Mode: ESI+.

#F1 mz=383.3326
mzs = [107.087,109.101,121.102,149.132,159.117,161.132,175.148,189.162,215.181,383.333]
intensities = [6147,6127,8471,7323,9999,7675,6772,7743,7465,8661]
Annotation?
Ion formula probably C27H43O+. Confidence 0.84. tR 500 s.
Fragment ions: 107.087: C8H11+ | 109.101: C8H13+ | 121.102: C9H13+ | 149.132: C11H17+ | 159.117: C12H15+ | 161.132: C12H17+ | 175.148: C13H19+ | 189.162: C14H21+ | 215.181: C16H23+ | 383.333: C27H43O+ precursor

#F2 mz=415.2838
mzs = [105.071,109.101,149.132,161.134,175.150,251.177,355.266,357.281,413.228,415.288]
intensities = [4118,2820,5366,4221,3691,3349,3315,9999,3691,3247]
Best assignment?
Ion formula probably C24H40NaO4+. Likely class: Steroids and steroid derivatives. Confidence 0.66. tR 503 s.
Ranked candidates for C24H40O4 [M+Na]+: Deoxycholic acid, CC(CCC(=O)O)C1CCC2C3CCC4CC(O)CCC4(C)C3CC(O)C12C 0.07 | 3beta,4beta-Dihydroxy-5beta-cholan-24-oic acid, CC(CCC(=O)O)C1CCC2C3CCC4C(O)C(O)CCC4(C)C3CCC12C 0.03 | other 0.90
Fragment ions: 105.071: C8H9+ | 109.101: C8H13+ | 149.132: C11H17+ | 161.134: C12H17+ | 355.266: C24H35O2+ | 357.281: C24H37O2+

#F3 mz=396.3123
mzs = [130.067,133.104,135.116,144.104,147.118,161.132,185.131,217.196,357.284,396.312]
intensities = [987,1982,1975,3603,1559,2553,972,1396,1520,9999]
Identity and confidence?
Ion formula probably C23H42NO4+. Confidence 0.52. tR 504 s.
Fragment ions: 130.067: C9H8N+ | 135.116: C10H15+ | 147.118: C11H15+ | 161.132: C12H17+ | 185.131: C14H17+ | 217.196: C16H25+ | 396.312: C23H42NO4+ precursor

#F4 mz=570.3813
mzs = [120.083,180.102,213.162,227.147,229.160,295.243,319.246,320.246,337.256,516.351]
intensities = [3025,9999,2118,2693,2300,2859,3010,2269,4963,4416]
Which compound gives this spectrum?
[M+H]+ of C34H51NO6; a weak lead is COC(=O)C(Cc1ccccc1)NC(=O)CCC(C)C1CCC2C3C(O)CC4CC(O)CCC4(C)C3CC(O)C12C or something close to it. Likely class: Steroids and steroid derivatives. Confidence 0.50. tR 504 s.
Ranked candidates for C34H51NO6 [M+H]+: COC(=O)C(Cc1ccccc1)NC(=O)CCC(C)C1CCC2C3C(O)CC4CC(O)CCC4(C)C3CC(O)C12C 0.40 | COC(=O)C(Cc1ccccc1)NC(=O)CCC(C)C1CCC2C3CC(O)C4(O)CC(O)CCC4(C)C3CCC12C 0.03 | other 0.57
Fragment ions: 180.102: C10H14NO2+ | 213.162: C16H21+ | 229.160: C16H21O+ | 295.243: C22H31+ | 319.246: C17H35O5+ | 320.246: C16H34NO5+ | 516.351: C34H46NO3+

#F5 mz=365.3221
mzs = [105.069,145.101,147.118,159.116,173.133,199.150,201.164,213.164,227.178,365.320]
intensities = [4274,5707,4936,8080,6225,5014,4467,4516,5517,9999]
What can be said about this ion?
Ion formula probably C27H41+. Likely class: Steroids and steroid derivatives. Confidence 0.88. tR 505 s.
Ranked candidates for C27H44O2 [M+H-2H2O]+: CC(C)=CCCC(C)C1CCC2C3CC=C4CC(O)CCC4(C)C3CC(O)C12C 0.11 | CC(C)=CCCC(C)C1CCC2=C3C(O)CC4CC(O)CCC4(C)C3CCC21C (in silico) 0.03 | other 0.86
Fragment ions: 105.069: C8H9+ | 145.101: C11H13+ | 147.118: C11H15+ | 159.116: C12H15+ | 173.133: C13H17+ | 201.164: C15H21+ | 213.164: C16H21+ | 227.178: C17H23+ | 365.320: C27H41+ precursor

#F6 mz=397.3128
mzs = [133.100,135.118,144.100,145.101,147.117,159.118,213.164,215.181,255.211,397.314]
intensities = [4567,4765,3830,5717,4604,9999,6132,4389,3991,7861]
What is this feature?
Ion C27H41O2+, likely [M+H-2H2O]+ of C27H44O4; structure open. Likely class: Steroids and steroid derivatives. Confidence 0.73. tR 507 s.
Fragment ions: 133.100: C10H13+ | 135.118: C10H15+ | 145.101: C11H13+ | 147.117: C11H15+ | 159.118: C12H15+ | 213.164: C16H21+ | 215.181: C16H23+ | 255.211: C19H27+ | 397.314: C27H41O2+ precursor

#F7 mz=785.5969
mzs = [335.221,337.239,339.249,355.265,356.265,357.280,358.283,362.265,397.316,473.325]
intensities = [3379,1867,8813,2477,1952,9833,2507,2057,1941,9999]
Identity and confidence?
Composition C48H81O8+; not identified further. This scan alone may not settle the call. Confidence 0.90. tR 509 s.
Ranked candidates for C24H40O4 [2M+H]+: Deoxycholic acid, CC(CCC(=O)O)C1CCC2C3CCC4CC(O)CCC4(C)C3CC(O)C12C 0.30 | ChenoDeoxyCholic acid, CC(CCC(=O)O)C1CCC2C3C(O)CC4CC(O)CCC4(C)C3CCC12C 0.11 | Hyodeoxycholic acid, CC(CCC(=O)O)C1CCC2C3CC(O)C4CC(O)CCC4(C)C3CCC12C 0.04 | CC(CCC(=O)O)C1CCC2C3CCC4CC(O)CCC4(C)C3C(O)CC12C 0.03 | 1beta,3alpha-Dihydroxy-5beta-cholan-24-oic Acid, CC(CCC(=O)O)C1CCC2C3CCC4CC(O)CC(O)C4(C)C3CCC12C 0.03 | other 0.49
Fragment ions: 335.221: C20H31O4+ | 337.239: C20H33O4+ | 339.249: C20H35O4+ | 355.265: C24H35O2+ | 357.280: C24H37O2+ | 473.325: C29H45O5+

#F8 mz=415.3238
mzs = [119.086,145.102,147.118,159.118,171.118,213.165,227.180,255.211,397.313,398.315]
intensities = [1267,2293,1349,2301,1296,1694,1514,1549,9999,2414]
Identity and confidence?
[M+H-2H2O]+ of C27H46O5; probably trihydroxycholestanoic acid, CC(CCCC(C)C1CCC2C3C(O)CC4CC(O)CCC4(C)C3CC(O)C12C)C(=O)O or a near isomer. Likely class: Steroids and steroid derivatives. Confidence 0.84. tR 510 s.
Ranked candidates for C27H46O5 [M+H-2H2O]+: trihydroxycholestanoic acid, CC(CCCC(C)C1CCC2C3C(O)CC4CC(O)CCC4(C)C3CC(O)C12C)C(=O)O 0.21 | CC(CCCC(C)C1CC(O)C2C3C(O)CC4CC(O)CCC4(C)C3CCC12C)C(=O)O 0.06 | CCC1C(O)C2C(CC(O)C3(C)C(C(C)CC(C)C(=O)O)CCC23)C2(C)CCC(O)CC12 0.04 | other 0.69
Fragment ions: 119.086: C9H11+ | 145.102: C11H13+ | 147.118: C11H15+ | 159.118: C12H15+ | 171.118: C13H15+ | 213.165: C16H21+ | 227.180: C17H23+ | 255.211: C19H27+ | 397.313: C27H41O2+

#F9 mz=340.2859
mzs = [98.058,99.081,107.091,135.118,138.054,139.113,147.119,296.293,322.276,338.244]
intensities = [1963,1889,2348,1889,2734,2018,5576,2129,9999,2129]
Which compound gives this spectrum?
Ion formula probably C20H38NO3+. Some main peaks are unassigned, so the spectrum may be mixed. tR 512 s.

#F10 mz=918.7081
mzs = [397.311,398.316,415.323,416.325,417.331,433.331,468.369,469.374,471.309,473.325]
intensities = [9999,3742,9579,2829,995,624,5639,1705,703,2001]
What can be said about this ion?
Ion formula probably C54H96NO10+. This ion alone may not settle the call. Confidence 0.80. tR 513 s.
Fragment ions: 397.311: C27H41O2+ | 415.323: C27H43O3+ | 433.331: C27H45O4+ | 468.369: C27H50NO5+

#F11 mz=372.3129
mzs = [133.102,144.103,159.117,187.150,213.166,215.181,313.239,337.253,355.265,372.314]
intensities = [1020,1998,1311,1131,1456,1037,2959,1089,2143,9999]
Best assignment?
Ion formula probably C21H42NO4+. This scan alone may not settle the call. Confidence 0.83. tR 516 s.
Fragment ions: 133.102: C10H13+ | 144.103: C7H14NO2+ | 159.117: C12H15+ | 313.239: C18H33O4+ | 372.314: C21H42NO4+ precursor

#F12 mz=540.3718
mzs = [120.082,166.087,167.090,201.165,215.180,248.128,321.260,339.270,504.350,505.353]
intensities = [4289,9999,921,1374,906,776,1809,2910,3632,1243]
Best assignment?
Tentatively Phe-DCA, CC(CCC(=O)NC(Cc1ccccc1)C(=O)O)C1CCC2C3CCC4CC(O)CCC4(C)C3CC(O)C12C (C33H49NO5, [M+H]+). Likely class: Steroids and steroid derivatives. Confidence 0.65. tR 519 s.
Ranked candidates for C33H49NO5 [M+H]+: Phe-DCA, CC(CCC(=O)NC(Cc1ccccc1)C(=O)O)C1CCC2C3CCC4CC(O)CCC4(C)C3CC(O)C12C 0.65 | Phenylalanine conjugated chenodeoxycholic acid, CC(CCC(=O)NC(Cc1ccccc1)C(=O)O)C1CCC2C3C(O)CC4CC(O)CCC4(C)C3CCC12C 0.04 | other 0.31
Fragment ions: 120.082: C8H10N+ | 166.087: C9H12NO2+ | 201.165: C15H21+ | 215.180: C16H23+ | 248.128: C14H18NO3+ | 339.270: C24H35O+ | 504.350: C33H46NO3+

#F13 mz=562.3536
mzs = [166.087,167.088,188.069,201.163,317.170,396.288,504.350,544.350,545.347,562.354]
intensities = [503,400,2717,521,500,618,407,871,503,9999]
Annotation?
Tentatively Phe-DCA, CC(CCC(=O)NC(Cc1ccccc1)C(=O)O)C1CCC2C3CCC4CC(O)CCC4(C)C3CC(O)C12C (C33H49NO5, [M+Na]+). Likely class: Steroids and steroid derivatives. This ion alone may not settle the call. Confidence 0.68. tR 519 s.
Fragment ions: 166.087: C9H12NO2+ | 317.170: C17H26NaO4+ | 562.354: C33H49NNaO5+ precursor

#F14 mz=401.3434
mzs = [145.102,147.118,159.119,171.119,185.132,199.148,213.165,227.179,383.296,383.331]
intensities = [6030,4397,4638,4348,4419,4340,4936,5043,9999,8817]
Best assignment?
Composition C27H45O2+; not identified further. Likely class: Steroids and steroid derivatives. Confidence 0.91. tR 520 s.
Fragment ions: 145.102: C11H13+ | 147.118: C11H15+ | 185.132: C14H17+ | 199.148: C15H19+ | 213.165: C16H21+ | 227.179: C17H23+ | 383.331: C27H43O+

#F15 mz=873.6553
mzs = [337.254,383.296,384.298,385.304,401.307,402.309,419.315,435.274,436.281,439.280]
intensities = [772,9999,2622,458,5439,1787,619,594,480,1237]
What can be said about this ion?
Ion formula probably C52H89O10+. This scan alone may not settle the call. Confidence 0.73. tR 522 s.
Ranked candidates for C26H44O5 [2M+H]+: CCOC(=O)CCC(C)C1CCC2C3C(O)CC4CC(O)CCC4(C)C3CC(O)C12C 0.30 | CCOC(=O)CCC(C)C1CCC2C3C(O)C(O)C4CC(O)CCC4(C)C3CCC12C 0.03 | other 0.67
Fragment ions: 337.254: C24H33O+ | 383.296: C26H39O2+ | 401.307: C26H41O3+ | 419.315: C26H43O4+ | 435.274: C25H39O6+ | 439.280: C28H39O4+

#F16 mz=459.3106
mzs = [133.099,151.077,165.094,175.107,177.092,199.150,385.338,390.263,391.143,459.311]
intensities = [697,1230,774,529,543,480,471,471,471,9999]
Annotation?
Ion formula probably C28H43O5+. This scan alone may not settle the call. tR 523 s.

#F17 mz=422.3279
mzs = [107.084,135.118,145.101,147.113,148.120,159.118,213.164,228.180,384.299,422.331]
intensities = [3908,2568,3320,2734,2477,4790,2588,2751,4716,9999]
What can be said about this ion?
Ion formula probably C25H44NO4+. Confidence 0.80. tR 525 s.
Fragment ions: 135.118: C10H15+ | 145.101: C11H13+ | 159.118: C12H15+ | 213.164: C16H21+ | 422.331: C25H44NO4+ precursor

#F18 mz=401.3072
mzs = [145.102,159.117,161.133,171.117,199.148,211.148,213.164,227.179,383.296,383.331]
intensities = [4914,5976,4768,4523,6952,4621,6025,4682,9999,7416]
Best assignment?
Tentatively CCOC(=O)CCC(C)C1CCC2C3C(O)CC4CC(O)CCC4(C)C3CC(O)C12C (C26H44O5, [M+H-2H2O]+). Confidence 0.67. tR 526 s.
Ranked candidates for C26H44O5 [M+H-2H2O]+: CCOC(=O)CCC(C)C1CCC2C3C(O)CC4CC(O)CCC4(C)C3CC(O)C12C 0.67 | Dihomocholic acid, CC(CCCCC(=O)O)C1CCC2C3C(O)CC4CC(O)CCC4(C)C3CC(O)C12C 0.03 | other 0.30
Fragment ions: 145.102: C11H13+ | 159.117: C12H15+ | 161.133: C12H17+ | 171.117: C13H15+ | 199.148: C15H19+ | 211.148: C16H19+ | 213.164: C16H21+ | 227.179: C17H23+ | 383.296: C26H39O2+

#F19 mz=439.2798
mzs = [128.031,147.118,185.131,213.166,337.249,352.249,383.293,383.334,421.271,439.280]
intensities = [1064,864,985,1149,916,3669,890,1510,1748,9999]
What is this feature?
Ion C21H40N2NaO6+, likely [M+Na]+ of C21H40N2O6; structure open. This ion alone may not settle the call. Confidence 0.81. tR 529 s.
Fragment ions: 128.031: C3H7NNaO3+ | 147.118: C11H15+ | 421.271: C21H38N2NaO5+ | 439.280: C21H40N2NaO6+ precursor

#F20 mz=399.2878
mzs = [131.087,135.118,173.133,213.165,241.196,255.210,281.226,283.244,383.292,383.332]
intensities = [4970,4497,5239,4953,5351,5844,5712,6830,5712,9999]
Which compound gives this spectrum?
Ion formula probably C26H39O3+. This scan alone may not settle the call. Confidence 0.83. tR 531 s.
Fragment ions: 131.087: C10H11+ | 135.118: C10H15+ | 173.133: C13H17+ | 213.165: C16H21+ | 241.196: C18H25+ | 255.210: C19H27+ | 281.226: C21H29+ | 283.244: C21H31+

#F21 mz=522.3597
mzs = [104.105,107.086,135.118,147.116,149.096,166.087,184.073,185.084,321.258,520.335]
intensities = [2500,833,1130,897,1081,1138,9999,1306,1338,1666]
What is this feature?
Ion formula probably C26H53NO7P+. Likely class: Glycerophospholipids. Confidence 0.59. tR 533 s.
Fragment ions: 104.105: C5H14NO+ | 107.086: C8H11+ | 135.118: C10H15+ | 147.116: C11H15+ | 149.096: C10H13O+ | 166.087: C9H12NO2+ | 184.073: C5H15NO4P+ | 321.258: C17H38O3P+

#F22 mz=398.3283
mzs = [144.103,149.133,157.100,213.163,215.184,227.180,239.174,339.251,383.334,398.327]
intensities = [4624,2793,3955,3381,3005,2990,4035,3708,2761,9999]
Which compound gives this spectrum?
Ion formula probably C23H44NO4+. This scan alone may not settle the call. Confidence 0.70. tR 534 s.
Fragment ions: 144.103: C7H14NO2+ | 149.133: C11H17+ | 157.100: C12H13+ | 213.163: C16H21+ | 339.251: C20H35O4+ | 398.327: C23H44NO4+ precursor

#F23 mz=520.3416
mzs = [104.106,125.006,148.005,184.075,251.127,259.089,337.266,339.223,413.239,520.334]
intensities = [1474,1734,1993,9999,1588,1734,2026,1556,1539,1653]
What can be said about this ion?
Ion formula probably C26H51NO7P+. This scan alone may not settle the call. Confidence 0.86. tR 535 s.
Fragment ions: 104.106: C5H14NO+ | 251.127: C14H19O4+ | 520.334: C26H51NO7P+ precursor

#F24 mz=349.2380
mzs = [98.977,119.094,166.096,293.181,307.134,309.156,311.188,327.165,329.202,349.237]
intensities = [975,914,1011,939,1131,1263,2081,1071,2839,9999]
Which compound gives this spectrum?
Ion formula probably C21H33O4+. This scan alone may not settle the call. tR 544 s.

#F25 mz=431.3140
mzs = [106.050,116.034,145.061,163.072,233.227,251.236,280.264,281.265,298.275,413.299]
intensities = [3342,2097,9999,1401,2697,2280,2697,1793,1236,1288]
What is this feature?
[M+H]+ of C22H42N2O6; a weak lead is N-3-hydroxy-13-methyl-hexadecanoyl glycyl-serine, CC(C)CCCCCCCCCCCC(O)CC(=O)NCC(=O)NC(CO)C(=O)O or something close to it. Likely class: Carboxylic acids and derivatives. Confidence 0.60. tR 550 s.
Ranked candidates for C22H42N2O6 [M+H]+: N-3-hydroxy-13-methyl-hexadecanoyl glycyl-serine, CC(C)CCCCCCCCCCCC(O)CC(=O)NCC(=O)NC(CO)C(=O)O 0.60 | CCCCCCCCCCCCCCC(O)CC(=O)NCC(=O)NC(CO)C(=O)O (in silico) 0.04 | other 0.36
Fragment ions: 106.050: C3H8NO3+ | 116.034: C4H6NO3+ | 145.061: C5H9N2O3+ | 163.072: C5H11N2O4+ | 233.227: C17H29+ | 251.236: C17H31O+ | 280.264: C18H34NO+ | 298.275: C18H36NO2+ | 413.299: C22H41N2O5+

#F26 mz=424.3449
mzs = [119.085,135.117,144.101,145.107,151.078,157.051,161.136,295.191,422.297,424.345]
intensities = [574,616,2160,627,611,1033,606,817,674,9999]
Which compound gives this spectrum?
Ion formula probably C25H46NO4+. This scan alone may not settle the call. tR 553 s.

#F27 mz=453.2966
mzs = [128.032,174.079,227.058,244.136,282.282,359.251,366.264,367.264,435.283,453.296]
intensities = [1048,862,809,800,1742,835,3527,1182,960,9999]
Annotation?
Ion C22H42N2NaO6+, likely [M+Na]+ of C22H42N2O6; structure open. This ion alone may not settle the call. Confidence 0.74. tR 554 s.
Fragment ions: 128.032: C3H7NNaO3+ | 244.136: C15H18NO2+ | 282.282: C18H36NO+ | 435.283: C22H40N2NaO5+ | 453.296: C22H42N2NaO6+ precursor

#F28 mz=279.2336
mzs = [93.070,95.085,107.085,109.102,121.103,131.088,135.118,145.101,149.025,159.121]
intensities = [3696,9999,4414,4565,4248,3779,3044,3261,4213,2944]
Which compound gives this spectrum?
A weak lead: FA 18:3, C18H30O2, [M+H]+. Confidence 0.51. tR 556 s.
Fragment ions: 93.070: C7H9+ | 95.085: C7H11+ | 107.085: C8H11+ | 109.102: C8H13+ | 135.118: C10H15+ | 145.101: C11H13+

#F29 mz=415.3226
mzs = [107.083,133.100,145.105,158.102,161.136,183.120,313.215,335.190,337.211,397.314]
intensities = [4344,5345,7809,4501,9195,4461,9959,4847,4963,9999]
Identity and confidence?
Ion formula probably C27H43O3+. tR 558 s.

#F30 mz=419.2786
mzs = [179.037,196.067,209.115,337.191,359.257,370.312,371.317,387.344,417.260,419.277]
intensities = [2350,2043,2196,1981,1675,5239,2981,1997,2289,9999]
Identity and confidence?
Ion formula probably C25H39O5+. This scan alone may not settle the call. Some main peaks are unassigned, so the spectrum may be mixed. tR 562 s.

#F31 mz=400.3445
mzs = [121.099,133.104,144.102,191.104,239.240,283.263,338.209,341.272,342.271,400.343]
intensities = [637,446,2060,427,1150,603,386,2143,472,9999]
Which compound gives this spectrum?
Composition C23H46NO4+; not identified further. tR 574 s.

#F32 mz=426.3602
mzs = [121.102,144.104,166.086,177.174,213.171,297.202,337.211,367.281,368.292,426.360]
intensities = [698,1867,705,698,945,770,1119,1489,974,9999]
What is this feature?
Composition C25H48NO4+; not identified further. This scan alone may not settle the call. tR 587 s.

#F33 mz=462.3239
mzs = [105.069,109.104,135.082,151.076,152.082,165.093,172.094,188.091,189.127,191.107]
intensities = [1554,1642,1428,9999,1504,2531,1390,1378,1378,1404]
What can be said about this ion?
Ion formula probably C27H44NO5+. This scan alone may not settle the call. Confidence 0.75. tR 588 s.
Fragment ions: 105.069: C8H9+ | 135.082: C9H11O+ | 151.076: C9H11O2+ | 165.093: C10H13O2+ | 188.091: C8H14NO4+ | 189.127: C13H17O+ | 191.107: C12H15O2+

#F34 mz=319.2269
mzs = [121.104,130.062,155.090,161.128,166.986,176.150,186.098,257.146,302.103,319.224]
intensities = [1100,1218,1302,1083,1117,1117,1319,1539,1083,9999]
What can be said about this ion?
Ion formula probably C18H32NaO3+. This ion alone may not settle the call. tR 593 s.

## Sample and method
Organisms in the study include: Homo sapiens, Rattus norvegicus
Instrument: maXis
Preparation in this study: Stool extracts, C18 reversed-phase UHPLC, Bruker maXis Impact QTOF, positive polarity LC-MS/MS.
Material: stool
Method: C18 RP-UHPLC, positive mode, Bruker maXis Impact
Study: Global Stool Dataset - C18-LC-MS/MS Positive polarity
Keywords: Stool
MassIVE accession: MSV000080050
